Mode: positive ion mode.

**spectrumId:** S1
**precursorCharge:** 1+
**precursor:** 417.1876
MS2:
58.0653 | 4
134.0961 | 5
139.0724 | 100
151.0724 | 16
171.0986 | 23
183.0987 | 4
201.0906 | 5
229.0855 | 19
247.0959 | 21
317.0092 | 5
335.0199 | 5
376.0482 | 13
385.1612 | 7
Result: Tentative composition C21H30NaO7+. Eluted at 187 s.
Peaks: 385.1612 = C20H26NaO6+ | 247.0959 = C14H15O4+ | 229.0855 = C14H13O3+ | 201.0906 = C13H13O2+ | 171.0986 = C7H16NaO3+ | 151.0724 = C7H12NaO2+ | 139.0724 = C6H12NaO2+

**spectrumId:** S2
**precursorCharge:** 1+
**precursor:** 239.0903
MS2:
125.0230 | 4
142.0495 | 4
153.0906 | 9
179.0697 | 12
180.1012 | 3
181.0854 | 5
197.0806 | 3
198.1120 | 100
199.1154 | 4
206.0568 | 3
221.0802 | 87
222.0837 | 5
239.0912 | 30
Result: Likely formula C12H14O5 ([M+H]+, ion C12H15O5+). Eluted at 188 s.

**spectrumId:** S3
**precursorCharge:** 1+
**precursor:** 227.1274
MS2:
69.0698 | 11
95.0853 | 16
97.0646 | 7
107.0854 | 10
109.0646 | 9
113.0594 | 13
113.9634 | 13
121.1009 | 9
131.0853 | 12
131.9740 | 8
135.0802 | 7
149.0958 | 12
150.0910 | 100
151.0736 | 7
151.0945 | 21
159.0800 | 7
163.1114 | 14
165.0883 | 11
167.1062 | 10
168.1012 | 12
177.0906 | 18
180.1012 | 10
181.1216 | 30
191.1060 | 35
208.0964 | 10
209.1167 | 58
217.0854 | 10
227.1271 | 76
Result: Likely formula C12H18O4 ([M+H]+, ion C12H19O4+). Eluted at 188 s.
Peaks: 227.1271 = precursor | 209.1167 = C12H17O3+ | 191.1060 = C12H15O2+ | 181.1216 = C11H17O2+ | 177.0906 = C11H13O2+ | 167.1062 = C10H15O2+ | 163.1114 = C11H15O+ | 159.0800 = C11H11O+ | 149.0958 = C10H13O+ | 135.0802 = C9H11O+ | 131.0853 = C10H11+ | 121.1009 = C9H13+ | 113.0594 = C6H9O2+ | 109.0646 = C7H9O+ | 107.0854 = C8H11+ | 97.0646 = C6H9O+ | 95.0853 = C7H11+ | 69.0698 = C5H9+

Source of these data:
Organism or sample type: Alternaria
Mass spectrometer: Q Exactive
Preparation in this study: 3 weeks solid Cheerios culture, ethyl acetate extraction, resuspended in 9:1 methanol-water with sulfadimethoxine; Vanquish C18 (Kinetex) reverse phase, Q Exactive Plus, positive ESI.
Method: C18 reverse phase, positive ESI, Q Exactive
Time: 3 weeks
Extract: ethyl acetate
Material: fungal culture extract
Data set: Chemical and Genetic Fungal Diversity
